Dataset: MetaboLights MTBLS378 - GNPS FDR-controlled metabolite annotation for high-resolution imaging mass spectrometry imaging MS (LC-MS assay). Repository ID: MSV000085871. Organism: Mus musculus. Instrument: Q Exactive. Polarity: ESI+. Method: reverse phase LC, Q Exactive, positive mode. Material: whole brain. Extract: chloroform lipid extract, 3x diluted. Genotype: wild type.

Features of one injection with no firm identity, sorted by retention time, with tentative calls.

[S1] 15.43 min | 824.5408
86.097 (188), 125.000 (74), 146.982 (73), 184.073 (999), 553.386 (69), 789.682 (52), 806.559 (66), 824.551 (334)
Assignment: Best ion formula, uncertain: C45H79NO10P+.
Fragment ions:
- 824.551: C45H79NO10P+ precursor
- 125.000: C2H6O4P+
- 86.097: C5H12N+

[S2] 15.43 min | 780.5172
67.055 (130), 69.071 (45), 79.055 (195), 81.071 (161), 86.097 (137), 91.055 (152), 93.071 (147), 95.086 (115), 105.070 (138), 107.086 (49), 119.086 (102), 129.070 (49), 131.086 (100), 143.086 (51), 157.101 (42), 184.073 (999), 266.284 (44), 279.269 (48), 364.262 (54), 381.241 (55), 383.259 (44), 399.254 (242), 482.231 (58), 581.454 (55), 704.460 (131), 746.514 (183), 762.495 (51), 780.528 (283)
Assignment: Tentatively the lipid PS O-37:6 (C43H74NO9P, [M+H]+).
Fragment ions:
- 780.528: C43H75NO9P+ precursor
- 581.454: C31H66O7P+
- 482.231: C24H37NO7P+
- 399.254: C25H35O4+
- 381.241: C18H38O6P+
- 364.262: C18H39NO4P+
- 279.269: C19H35O+
- 266.284: C18H36N+
- 157.101: C12H13+
- 143.086: C11H11+
- 131.086: C10H11+
- 129.070: C10H9+
- 119.086: C9H11+
- 107.086: C8H11+
- 105.070: C8H9+
- 95.086: C7H11+
- 93.071: C7H9+
- 91.055: C7H7+
- 86.097: C5H12N+
- 81.071: C6H9+
- 79.055: C6H7+
- 69.071: C5H9+
- 67.055: C5H7+

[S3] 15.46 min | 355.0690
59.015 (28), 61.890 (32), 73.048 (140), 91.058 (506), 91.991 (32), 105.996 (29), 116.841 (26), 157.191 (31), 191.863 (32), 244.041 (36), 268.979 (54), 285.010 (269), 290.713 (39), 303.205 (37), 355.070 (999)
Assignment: Likely siloxane background ion.

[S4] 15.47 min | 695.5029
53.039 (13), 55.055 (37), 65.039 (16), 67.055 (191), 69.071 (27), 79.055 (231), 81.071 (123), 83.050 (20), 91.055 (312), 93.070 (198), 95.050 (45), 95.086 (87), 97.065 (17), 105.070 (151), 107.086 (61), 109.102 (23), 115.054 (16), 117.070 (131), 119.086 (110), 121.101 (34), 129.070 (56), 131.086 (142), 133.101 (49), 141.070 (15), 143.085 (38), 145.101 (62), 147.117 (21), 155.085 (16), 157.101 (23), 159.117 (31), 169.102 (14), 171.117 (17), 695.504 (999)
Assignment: Formula candidates: C47H67O4+ (score 0.56, explains 97%). Top candidate: [M+H]+ of C47H66O4. Under C47H67O4+: fragment formulas: 171.117 C13H15+, 169.102 C13H13+, 159.117 C12H15+, 157.101 C12H13+, 155.085 C12H11+, 147.117 C11H15+, 145.101 C11H13+, 143.085 C11H11+, 141.070 C11H9+, 133.101 C10H13+, 131.086 C10H11+, 129.070 C10H9+, 121.101 C9H13+, 119.086 C9H11+, 117.070 C9H9+, 115.054 C9H7+, 109.102 C8H13+, 107.086 C8H11+, 105.070 C8H9+, 97.065 C6H9O+, 95.086 C7H11+, 95.050 C6H7O+, 93.070 C7H9+, 91.055 C7H7+, 83.050 C5H7O+, 81.071 C6H9+, 79.055 C6H7+, 69.071 C5H9+, 67.055 C5H7+, 65.039 C5H5+, 55.055 C4H7+, 53.039 C4H5+. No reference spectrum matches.

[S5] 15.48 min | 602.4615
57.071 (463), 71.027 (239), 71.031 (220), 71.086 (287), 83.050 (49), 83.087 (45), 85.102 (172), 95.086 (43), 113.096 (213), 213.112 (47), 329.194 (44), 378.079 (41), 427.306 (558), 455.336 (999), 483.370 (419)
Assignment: Likely formula C33H60O8 ([M+NH4]+, ion C33H64NO8+).
Fragment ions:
- 483.370: C28H51O6+
- 427.306: C24H43O6+
- 113.096: C7H13O+
- 95.086: C7H11+
- 85.102: C6H13+
- 83.087: C6H11+
- 83.050: C5H7O+
- 71.086: C5H11+
- 57.071: C4H9+
Ranked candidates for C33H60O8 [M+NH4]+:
- 10% CCCCCCCCC(=O)OCC(COC(=O)CCCC)(COC(=O)CCCCCC)COC(=O)CCCCCC (in silico)
- 3% CCCCCCCCC(=O)OCC(COC(=O)CCCC)(COC(=O)CCCC)COC(=O)CCCCCCCC
- 3% CCCCCCC(=O)OCC(COC(=O)CCCCCC)(COC(=O)CCCCCC)COC(=O)CCCCCC
- 84% not listed

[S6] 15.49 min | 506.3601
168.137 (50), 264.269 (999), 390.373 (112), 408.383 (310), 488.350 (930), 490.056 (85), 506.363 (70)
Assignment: Likely the lipid CerP 26:1;O2 (C26H52NO6P, [M+H]+).
Fragment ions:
- 506.363: C26H53NO6P+ precursor
- 488.350: C26H51NO5P+
- 264.269: C18H34N+

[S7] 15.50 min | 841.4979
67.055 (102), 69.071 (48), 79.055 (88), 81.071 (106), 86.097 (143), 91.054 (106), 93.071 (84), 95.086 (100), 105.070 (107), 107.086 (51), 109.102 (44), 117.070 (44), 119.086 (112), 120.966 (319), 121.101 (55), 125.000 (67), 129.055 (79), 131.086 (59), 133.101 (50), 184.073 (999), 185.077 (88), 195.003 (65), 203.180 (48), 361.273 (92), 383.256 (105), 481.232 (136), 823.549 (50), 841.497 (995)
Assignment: Small ions: 131.086 C10H11+, 129.055 C6H9O3+, 121.101 C9H13+, 119.086 C9H11+, 107.086 C8H11+, 105.070 C8H9+, 95.086 C7H11+, 93.071 C7H9+, 91.054 C7H7+, 86.097 C5H12N+, 81.071 C6H9+, 79.055 C6H7+, 67.055 C5H7+. Formula: undetermined. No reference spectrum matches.

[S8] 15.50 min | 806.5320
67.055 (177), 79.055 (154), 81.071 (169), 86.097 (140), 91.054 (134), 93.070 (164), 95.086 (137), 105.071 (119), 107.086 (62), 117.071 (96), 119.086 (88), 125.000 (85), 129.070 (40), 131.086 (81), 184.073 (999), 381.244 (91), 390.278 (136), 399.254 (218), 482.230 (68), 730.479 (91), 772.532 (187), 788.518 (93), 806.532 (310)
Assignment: Likely formula C45H76NO9P ([M+H]+, ion C45H77NO9P+). Likely class: Glycerophospholipids.
Fragment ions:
- 806.532: C45H77NO9P+ precursor
- 482.230: C24H37NO7P+
- 390.278: C20H41NO4P+
- 381.244: C25H33O3+
- 131.086: C10H11+
- 129.070: C10H9+
- 125.000: C2H6O4P+
- 119.086: C9H11+
- 117.071: C9H9+
- 107.086: C8H11+
- 105.071: C8H9+
- 95.086: C7H11+
- 93.070: C7H9+
- 91.054: C7H7+
- 86.097: C5H12N+
- 81.071: C6H9+
- 79.055: C6H7+
- 67.055: C5H7+

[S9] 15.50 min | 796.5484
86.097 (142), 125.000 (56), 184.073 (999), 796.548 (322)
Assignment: Likely formula C44H78NO9P ([M+H]+, ion C44H79NO9P+). Likely class: Glycerophospholipids.
Fragment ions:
- 796.548: C44H79NO9P+ precursor
- 125.000: C2H6O4P+
- 86.097: C5H12N+

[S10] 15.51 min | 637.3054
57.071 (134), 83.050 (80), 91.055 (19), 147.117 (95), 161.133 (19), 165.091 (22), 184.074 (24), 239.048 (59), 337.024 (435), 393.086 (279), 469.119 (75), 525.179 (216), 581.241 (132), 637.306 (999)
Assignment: Likely formula C33H50O8P2 ([M+H]+, ion C33H51O8P2+).

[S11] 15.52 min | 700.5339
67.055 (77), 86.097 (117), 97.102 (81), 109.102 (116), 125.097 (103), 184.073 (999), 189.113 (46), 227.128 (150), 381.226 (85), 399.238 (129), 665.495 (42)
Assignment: Small ions: 125.097 C8H13O+, 109.102 C8H13+, 97.102 C7H13+, 86.097 C5H12N+, 67.055 C5H7+. Formula candidates: C37H75NNaO9+ (score 0.13, explains 85%). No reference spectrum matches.

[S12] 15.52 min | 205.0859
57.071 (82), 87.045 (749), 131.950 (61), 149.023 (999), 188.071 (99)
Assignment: [M+H-H2O]+ of C12H14O4; probably Monobutyl phthalate, CCCCOC(=O)c1ccccc1C(=O)O or a near isomer.
Fragment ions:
- 149.023: C8H5O3+
- 87.045: C4H7O2+
- 57.071: C4H9+
Ranked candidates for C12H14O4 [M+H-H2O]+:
- 37% Monobutyl phthalate, CCCCOC(=O)c1ccccc1C(=O)O
- 63% not listed

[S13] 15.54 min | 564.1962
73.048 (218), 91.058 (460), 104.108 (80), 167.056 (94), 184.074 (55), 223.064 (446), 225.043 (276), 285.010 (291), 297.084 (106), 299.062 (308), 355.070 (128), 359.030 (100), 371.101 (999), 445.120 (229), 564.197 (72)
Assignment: Likely siloxane background ion.

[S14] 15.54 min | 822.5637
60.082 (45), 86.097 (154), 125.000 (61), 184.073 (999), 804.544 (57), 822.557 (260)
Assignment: Likely formula C46H80NO9P ([M+H]+, ion C46H81NO9P+). Likely class: Glycerophospholipids.
Fragment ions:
- 125.000: C2H6O4P+
- 86.097: C5H12N+
- 60.082: C3H10N+

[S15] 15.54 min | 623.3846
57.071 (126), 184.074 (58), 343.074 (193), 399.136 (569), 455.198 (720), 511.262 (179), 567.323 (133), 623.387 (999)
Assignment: Neutral losses: C4H8 to 567.323. Small ions: 57.071 C4H9+. Formula candidates: C40H51N2O4+ (score 0.26, explains 94%). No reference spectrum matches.

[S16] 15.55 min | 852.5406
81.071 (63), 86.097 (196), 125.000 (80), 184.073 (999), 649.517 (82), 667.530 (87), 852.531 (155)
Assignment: Small ions: 86.097 C5H12N+, 81.071 C6H9+. Formula: undetermined. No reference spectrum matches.
